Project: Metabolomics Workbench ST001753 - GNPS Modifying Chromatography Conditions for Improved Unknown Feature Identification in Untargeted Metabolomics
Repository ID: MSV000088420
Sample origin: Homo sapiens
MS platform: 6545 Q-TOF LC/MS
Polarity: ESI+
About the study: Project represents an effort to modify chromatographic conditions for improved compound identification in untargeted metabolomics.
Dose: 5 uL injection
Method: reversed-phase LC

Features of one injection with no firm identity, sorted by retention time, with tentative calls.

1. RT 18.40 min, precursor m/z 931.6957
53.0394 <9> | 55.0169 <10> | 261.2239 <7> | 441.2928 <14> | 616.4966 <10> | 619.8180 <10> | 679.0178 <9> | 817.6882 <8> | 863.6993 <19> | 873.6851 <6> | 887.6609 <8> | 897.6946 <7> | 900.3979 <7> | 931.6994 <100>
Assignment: Low-mass fragments fit 55.0169 C3H3O+, 53.0394 C4H5+.

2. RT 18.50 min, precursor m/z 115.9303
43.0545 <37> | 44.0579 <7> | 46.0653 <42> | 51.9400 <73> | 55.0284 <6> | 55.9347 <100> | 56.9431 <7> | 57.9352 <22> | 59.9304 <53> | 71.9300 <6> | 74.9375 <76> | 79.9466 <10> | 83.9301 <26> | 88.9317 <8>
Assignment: Unknown.

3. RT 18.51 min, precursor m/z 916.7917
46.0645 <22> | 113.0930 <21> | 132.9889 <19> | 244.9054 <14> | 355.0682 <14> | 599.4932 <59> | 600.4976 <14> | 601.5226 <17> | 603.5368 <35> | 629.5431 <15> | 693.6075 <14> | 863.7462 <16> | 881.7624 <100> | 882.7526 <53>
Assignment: Low-mass fragments fit 46.0645 C2H8N+.

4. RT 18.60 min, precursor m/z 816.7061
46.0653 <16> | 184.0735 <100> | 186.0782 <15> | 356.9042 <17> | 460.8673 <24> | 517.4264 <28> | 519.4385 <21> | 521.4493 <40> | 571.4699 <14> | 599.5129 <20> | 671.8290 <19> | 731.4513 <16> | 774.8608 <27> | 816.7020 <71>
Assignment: Low-mass fragments fit 46.0653 C2H8N+.

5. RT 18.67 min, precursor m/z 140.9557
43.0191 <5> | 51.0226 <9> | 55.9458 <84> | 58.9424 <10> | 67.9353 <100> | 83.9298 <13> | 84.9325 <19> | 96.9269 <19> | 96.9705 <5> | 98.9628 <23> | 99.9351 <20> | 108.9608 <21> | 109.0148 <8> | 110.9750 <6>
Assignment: Reads as inorganic or metal-containing ion. Estimated probability 0.80.

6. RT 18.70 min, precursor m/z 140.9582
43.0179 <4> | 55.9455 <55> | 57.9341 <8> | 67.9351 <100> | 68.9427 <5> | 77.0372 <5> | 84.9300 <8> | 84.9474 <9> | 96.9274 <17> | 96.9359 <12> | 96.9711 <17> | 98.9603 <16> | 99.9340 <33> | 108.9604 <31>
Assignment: Reads as inorganic or metal-containing ion. Estimated probability 0.80.

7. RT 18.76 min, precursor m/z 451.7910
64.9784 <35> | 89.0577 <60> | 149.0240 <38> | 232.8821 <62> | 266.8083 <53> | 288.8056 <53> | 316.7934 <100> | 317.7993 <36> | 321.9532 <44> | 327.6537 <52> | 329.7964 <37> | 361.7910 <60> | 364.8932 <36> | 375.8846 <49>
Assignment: Not annotated.

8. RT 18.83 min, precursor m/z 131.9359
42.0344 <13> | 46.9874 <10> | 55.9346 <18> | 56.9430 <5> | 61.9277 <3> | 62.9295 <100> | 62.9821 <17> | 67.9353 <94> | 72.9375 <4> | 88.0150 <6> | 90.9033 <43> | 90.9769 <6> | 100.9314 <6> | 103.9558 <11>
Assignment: Reads as inorganic or metal-containing ion. Estimated probability 0.80.

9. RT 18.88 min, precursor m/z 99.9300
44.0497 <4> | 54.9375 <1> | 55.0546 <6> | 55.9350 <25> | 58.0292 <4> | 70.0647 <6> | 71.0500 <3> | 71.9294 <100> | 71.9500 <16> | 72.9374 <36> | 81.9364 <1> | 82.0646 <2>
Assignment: Reads as inorganic or metal-containing ion. Estimated probability 0.80.

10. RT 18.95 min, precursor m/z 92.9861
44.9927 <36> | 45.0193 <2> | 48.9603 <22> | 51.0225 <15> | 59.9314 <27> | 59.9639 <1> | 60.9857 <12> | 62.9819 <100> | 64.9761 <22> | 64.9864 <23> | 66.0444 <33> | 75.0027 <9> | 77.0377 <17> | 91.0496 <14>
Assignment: Reads as inorganic or metal-containing ion. Estimated probability 0.80.

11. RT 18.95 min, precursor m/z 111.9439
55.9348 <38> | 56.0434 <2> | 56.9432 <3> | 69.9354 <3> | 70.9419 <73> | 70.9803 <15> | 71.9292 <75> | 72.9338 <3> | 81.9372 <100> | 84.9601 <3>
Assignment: Reads as inorganic or metal-containing ion. Estimated probability 0.80.

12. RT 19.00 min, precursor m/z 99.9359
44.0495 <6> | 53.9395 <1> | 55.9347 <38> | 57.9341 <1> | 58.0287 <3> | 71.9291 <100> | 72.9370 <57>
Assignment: Reads as inorganic or metal-containing ion. Estimated probability 0.80.

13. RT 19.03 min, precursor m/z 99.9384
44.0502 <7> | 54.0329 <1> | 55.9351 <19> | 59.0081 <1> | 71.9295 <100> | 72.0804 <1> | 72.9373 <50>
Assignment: Reads as inorganic or metal-containing ion. Estimated probability 0.80.

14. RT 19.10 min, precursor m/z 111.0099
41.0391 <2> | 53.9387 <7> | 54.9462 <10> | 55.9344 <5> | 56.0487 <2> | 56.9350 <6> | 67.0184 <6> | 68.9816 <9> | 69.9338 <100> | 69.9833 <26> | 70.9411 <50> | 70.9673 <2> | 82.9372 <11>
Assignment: Reads as inorganic or metal-containing ion. Estimated probability 0.80.

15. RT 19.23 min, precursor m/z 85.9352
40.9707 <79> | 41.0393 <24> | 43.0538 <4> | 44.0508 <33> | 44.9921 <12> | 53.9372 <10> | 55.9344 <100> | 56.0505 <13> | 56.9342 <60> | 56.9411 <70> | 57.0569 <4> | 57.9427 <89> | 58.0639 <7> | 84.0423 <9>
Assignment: Reads as inorganic or metal-containing ion. Estimated probability 0.80.
